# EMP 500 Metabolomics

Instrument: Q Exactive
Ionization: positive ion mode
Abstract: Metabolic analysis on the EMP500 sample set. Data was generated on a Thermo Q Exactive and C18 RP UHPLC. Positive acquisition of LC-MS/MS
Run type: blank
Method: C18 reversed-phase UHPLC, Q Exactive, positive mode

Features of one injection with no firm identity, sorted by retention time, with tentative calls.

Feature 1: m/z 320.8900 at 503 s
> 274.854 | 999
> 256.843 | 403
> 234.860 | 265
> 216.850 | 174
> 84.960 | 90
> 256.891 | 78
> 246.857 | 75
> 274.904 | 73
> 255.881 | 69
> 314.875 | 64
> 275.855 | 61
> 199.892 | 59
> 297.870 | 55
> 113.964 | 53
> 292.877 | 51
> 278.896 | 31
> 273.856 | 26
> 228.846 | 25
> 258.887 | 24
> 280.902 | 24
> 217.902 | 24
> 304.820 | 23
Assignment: Likely inorganic or metal-containing ion.

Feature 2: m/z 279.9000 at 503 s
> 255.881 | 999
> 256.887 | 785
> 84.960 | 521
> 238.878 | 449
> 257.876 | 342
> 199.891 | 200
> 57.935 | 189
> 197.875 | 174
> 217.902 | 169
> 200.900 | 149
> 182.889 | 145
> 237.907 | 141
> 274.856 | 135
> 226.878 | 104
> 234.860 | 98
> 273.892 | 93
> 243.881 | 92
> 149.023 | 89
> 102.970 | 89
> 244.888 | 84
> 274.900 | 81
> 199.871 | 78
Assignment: Likely inorganic or metal-containing ion.

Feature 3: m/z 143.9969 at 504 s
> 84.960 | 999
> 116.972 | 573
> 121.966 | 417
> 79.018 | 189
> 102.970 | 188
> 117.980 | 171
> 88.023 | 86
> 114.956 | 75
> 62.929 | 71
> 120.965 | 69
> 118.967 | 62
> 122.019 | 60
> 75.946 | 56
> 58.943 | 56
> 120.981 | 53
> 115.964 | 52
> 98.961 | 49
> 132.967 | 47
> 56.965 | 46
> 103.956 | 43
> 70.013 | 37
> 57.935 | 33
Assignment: Likely inorganic or metal-containing ion.

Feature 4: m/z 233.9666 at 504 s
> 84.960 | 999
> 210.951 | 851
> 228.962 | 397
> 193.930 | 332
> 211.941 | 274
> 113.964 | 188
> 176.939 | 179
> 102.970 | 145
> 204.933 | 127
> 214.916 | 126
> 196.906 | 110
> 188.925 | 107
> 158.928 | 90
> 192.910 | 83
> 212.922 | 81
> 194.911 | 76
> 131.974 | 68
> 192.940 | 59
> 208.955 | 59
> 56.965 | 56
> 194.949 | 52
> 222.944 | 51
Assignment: Likely inorganic or metal-containing ion.

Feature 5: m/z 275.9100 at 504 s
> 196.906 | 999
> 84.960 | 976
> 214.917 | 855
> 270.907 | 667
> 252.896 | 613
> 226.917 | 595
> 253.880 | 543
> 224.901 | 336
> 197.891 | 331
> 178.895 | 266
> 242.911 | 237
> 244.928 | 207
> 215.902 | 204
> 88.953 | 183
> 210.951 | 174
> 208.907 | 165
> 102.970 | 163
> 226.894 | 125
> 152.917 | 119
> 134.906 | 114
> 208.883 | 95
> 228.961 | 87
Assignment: Likely inorganic or metal-containing ion.

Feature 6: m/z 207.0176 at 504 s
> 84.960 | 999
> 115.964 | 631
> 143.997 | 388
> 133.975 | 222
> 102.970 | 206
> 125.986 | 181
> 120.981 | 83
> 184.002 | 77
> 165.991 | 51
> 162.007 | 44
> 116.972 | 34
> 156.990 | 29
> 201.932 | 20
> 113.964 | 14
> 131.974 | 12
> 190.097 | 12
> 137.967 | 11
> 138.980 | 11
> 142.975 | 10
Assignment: Likely inorganic or metal-containing ion.

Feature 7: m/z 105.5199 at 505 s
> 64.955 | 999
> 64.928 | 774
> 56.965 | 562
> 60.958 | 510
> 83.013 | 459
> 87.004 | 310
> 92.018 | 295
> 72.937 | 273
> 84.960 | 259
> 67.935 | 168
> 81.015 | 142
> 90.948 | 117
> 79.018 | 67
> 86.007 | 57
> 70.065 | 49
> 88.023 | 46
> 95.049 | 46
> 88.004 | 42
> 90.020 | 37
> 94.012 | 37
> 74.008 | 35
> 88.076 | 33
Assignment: Unknown.

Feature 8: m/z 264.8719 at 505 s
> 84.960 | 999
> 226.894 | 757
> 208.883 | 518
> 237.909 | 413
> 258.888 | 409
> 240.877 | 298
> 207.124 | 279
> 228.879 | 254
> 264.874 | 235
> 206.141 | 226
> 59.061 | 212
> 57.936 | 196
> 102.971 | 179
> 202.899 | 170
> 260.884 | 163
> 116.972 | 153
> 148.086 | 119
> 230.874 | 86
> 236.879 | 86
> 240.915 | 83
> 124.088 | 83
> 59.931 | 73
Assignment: Likely inorganic or metal-containing ion.
